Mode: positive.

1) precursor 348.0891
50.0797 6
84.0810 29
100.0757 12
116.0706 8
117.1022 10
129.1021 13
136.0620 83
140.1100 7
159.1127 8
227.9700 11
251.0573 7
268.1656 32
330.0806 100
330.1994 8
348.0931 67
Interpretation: Fragments with one fitting formula: 136.0620 C5H6N5+, 129.1021 C6H13N2O+, 84.0810 C5H10N+. RT 19 s.

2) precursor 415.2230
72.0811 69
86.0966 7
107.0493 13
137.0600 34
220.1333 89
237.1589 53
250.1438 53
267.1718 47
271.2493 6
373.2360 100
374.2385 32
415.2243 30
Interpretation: Fragments: 237.1589 C13H21N2O2+, 220.1333 C13H18NO2+, 72.0811 C4H10N+. C23H31N2O5+; most likely C23H30N2O5 as [M+H]+. No structure assigned. Likely class: Phenols. (p = 0.95). RT 199 s.
Possible structures for C23H30N2O5 [M+H]+ (probability): COc1cc(CCC(=O)NCCCCNC(=O)CCc2ccc(O)cc2)ccc1O (in silico) (21%); not listed (79%)

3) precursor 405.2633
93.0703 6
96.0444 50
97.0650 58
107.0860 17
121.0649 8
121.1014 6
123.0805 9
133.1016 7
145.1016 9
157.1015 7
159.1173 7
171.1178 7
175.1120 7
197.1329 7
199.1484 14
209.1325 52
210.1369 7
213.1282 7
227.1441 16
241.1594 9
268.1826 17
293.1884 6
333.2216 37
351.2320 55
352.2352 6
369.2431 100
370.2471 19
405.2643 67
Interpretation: Neutral losses: 2 H2O to 369.2431, 3 H2O to 351.2320. Main product ions: 369.2431 C24H33O3+, 351.2320 C24H31O2+, 333.2216 C24H29O+, 209.1325 C16H17+, 107.0860 C8H11+, 97.0650 C6H9O+. [M+H]+ of C24H36O5; a weak lead is 7alpha,12alpha-dihydroxy-3-oxochol-4-en-24-oate, CC(CCC(=O)O)C1CCC2C3C(O)CC4=CC(=O)CCC4(C)C3CC(O)C12C or something close to it. Likely class: Steroids and steroid derivatives. (p = 0.51). RT 268 s.
Possible structures for C24H36O5 [M+H]+ (probability): 7alpha,12alpha-dihydroxy-3-oxochol-4-en-24-oate, CC(CCC(=O)O)C1CCC2C3C(O)CC4=CC(=O)CCC4(C)C3CC(O)C12C (36%); 3alpha,12alpha-Dihydroxy-6-oxo-5beta-chol-7-en-24-oic Acid, CC(CCC(=O)O)C1CCC2C3=CC(=O)C4CC(O)CCC4(C)C3CC(O)C21C (12%); not listed (52%)

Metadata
Species: Rattus norvegicus
Acquired on: Q Exactive
Preparation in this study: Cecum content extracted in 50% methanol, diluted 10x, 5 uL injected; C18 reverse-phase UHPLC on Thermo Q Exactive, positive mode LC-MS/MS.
Sample: material: cecum; setting: site MI; extract: 50% MeOH; method: C18 reverse phase, positive mode, Q Exactive
Data set: CMI - SEED - Cecum Metabolomics
